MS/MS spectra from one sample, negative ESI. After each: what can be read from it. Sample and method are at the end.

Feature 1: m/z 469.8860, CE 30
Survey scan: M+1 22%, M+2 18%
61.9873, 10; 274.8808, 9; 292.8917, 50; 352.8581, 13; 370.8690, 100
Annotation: Reads as inorganic or metal-containing ion. Confidence 0.80. Observed at 827 s.

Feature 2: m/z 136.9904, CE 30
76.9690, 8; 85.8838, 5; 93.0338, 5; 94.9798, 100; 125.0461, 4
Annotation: Tentative composition C3H5O4S-. Confidence 0.63. Observed at 827 s.
Peak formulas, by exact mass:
  94.9798 CH3O3S- (loss of C2H2O)
  76.9690 CHO2S- (loss of C2H4O2)

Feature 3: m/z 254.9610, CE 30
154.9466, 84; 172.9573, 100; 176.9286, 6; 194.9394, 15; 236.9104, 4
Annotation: Reads as inorganic or metal-containing ion. Confidence 0.80. The spectrum may be mixed. Observed at 828 s.

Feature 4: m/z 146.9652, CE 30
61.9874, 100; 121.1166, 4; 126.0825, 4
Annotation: Reads as inorganic or metal-containing ion. Confidence 0.65. Observed at 828 s.

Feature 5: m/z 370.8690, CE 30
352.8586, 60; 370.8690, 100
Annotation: Reads as inorganic or metal-containing ion. Confidence 0.80. Observed at 828 s.

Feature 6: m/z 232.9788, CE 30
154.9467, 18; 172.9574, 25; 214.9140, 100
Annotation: Reads as inorganic or metal-containing ion. Confidence 0.80. The spectrum may be mixed. Observed at 828 s.

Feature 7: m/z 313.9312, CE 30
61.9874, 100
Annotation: Reads as inorganic or metal-containing ion. Confidence 0.80. Observed at 828 s.

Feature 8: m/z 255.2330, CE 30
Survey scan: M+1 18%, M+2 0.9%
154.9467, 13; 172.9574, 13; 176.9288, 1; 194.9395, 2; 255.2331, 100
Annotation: Tentative composition C16H31O2-. Observed at 829 s.

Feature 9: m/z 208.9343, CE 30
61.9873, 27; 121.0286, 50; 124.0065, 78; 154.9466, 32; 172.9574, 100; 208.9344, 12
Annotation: Reads as metal adduct ion. Confidence 0.69. Observed at 829 s.

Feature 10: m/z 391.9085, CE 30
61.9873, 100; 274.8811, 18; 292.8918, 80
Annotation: Reads as inorganic or metal-containing ion. Confidence 0.80. Observed at 829 s.

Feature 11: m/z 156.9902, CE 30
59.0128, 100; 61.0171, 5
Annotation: Precursor loses H3PO4 to 59.0128. Formula: undetermined. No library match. The spectrum may be mixed. Observed at 830 s.

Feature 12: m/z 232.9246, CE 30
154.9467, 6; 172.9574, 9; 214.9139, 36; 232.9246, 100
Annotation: Reads as inorganic or metal-containing ion. Confidence 0.80. Observed at 830 s.

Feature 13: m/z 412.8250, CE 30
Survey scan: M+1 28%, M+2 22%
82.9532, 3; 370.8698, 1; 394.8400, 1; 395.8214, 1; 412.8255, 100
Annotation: Reads as inorganic or metal-containing ion. Confidence 0.80. Observed at 831 s.

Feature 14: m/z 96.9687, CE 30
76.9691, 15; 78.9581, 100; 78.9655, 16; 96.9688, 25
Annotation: Reads as inorganic or metal-containing ion. Confidence 0.80. Observed at 831 s.

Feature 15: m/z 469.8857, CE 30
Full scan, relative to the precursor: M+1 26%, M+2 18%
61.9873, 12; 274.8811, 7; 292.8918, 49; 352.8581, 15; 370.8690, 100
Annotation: Reads as inorganic or metal-containing ion. Confidence 0.80. Observed at 831 s.

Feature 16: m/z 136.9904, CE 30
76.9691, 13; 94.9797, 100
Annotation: Tentative composition C3H5O4S-. This scan alone may not settle the call. Confidence 0.68. Observed at 831 s.
Peak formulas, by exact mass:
  94.9797 CH3O3S- (loss of C2H2O)
  76.9691 CHO2S- (loss of C2H4O2)

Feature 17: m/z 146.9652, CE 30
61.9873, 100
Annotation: Reads as inorganic or metal-containing ion. Confidence 0.65. Observed at 832 s.

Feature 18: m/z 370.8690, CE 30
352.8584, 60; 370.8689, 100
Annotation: Reads as inorganic or metal-containing ion. This scan alone may not settle the call. Confidence 0.78. Observed at 832 s.

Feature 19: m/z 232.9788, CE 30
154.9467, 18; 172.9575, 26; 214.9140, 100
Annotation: Reads as inorganic or metal-containing ion. Confidence 0.80. The spectrum may be mixed. Observed at 832 s.

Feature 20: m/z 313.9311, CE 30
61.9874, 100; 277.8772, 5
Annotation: Reads as inorganic or metal-containing ion. Confidence 0.80. Observed at 832 s.

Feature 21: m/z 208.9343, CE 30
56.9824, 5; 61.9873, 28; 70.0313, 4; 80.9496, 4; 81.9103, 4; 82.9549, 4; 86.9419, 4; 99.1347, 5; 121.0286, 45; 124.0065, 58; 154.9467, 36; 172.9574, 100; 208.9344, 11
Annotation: Reads as metal adduct ion. Confidence 0.69. Observed at 833 s.

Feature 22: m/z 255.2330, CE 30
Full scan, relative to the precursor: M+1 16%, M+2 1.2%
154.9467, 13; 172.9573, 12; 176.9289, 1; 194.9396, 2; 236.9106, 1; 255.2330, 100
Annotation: Tentative composition C16H31O2-. Observed at 833 s.

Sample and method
Organism or sample type: Mus musculus
Mass spectrometer: Thermo Q Exactive HF-X Orbitrap
Extract: acetonitrile/methanol/water 4/4/2
Treatment: fasting 18 h
Material: Liver
Genotype: hepatic Pptc7 knockout
Method: HILIC negative mode
Study: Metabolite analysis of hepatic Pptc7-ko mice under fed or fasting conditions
